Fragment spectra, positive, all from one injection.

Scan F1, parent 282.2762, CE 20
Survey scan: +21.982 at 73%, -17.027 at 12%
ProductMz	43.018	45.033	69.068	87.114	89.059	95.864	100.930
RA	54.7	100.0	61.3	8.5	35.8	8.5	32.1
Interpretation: Tentative composition C18H36NO+. RT = 1657 s.
Fragment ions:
  45.033: C2H5O+
  43.018: C2H3O+

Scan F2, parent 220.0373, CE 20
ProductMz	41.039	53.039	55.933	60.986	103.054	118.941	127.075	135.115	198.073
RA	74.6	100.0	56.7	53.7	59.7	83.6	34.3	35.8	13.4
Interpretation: Reads as inorganic or metal-containing ion. This scan alone may not settle the call. RT = 1658 s

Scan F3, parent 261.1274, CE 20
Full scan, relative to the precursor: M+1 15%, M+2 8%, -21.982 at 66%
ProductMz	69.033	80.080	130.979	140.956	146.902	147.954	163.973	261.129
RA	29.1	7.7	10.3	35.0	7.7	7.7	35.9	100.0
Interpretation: Tentative composition C10H22NaO6+. Another ion of the same compound would help confirm this. RT = 1659 s

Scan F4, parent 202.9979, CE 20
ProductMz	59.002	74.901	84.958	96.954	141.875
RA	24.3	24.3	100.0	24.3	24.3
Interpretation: Reads as inorganic or metal-containing ion. RT = 1657 s

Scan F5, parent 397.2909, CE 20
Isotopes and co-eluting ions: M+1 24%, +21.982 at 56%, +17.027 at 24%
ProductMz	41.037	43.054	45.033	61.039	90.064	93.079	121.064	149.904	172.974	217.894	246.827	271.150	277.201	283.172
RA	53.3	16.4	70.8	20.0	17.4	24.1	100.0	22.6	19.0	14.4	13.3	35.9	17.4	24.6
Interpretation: Fragments with one fitting formula: 121.064 C8H9O+, 45.033 C2H5O+, 43.054 C3H7+. RT = 1657 s

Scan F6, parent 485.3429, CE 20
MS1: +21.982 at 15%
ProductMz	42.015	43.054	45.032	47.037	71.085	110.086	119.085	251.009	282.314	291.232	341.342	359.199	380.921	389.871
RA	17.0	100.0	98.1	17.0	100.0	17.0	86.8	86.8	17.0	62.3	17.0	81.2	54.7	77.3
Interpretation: Fragments with one fitting formula: 119.085 C9H11+, 71.085 C5H11+, 43.054 C3H7+. RT = 1657 s

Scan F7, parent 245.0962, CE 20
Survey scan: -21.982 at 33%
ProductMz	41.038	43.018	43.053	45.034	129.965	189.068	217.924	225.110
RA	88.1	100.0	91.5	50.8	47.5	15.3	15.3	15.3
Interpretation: Fragments with one fitting formula: 43.018 C2H3O+, 41.038 C3H5+. RT = 1657 s

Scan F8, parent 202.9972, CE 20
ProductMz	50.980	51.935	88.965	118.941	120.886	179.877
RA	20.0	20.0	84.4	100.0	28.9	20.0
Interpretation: Reads as inorganic or metal-containing ion. The spectrum may be mixed. RT = 1658 s

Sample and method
Sample origin: Homo sapiens
MS platform: Bruker TIMS tof MS
Material: urine
Extract: FASP residue (concentrate)
Run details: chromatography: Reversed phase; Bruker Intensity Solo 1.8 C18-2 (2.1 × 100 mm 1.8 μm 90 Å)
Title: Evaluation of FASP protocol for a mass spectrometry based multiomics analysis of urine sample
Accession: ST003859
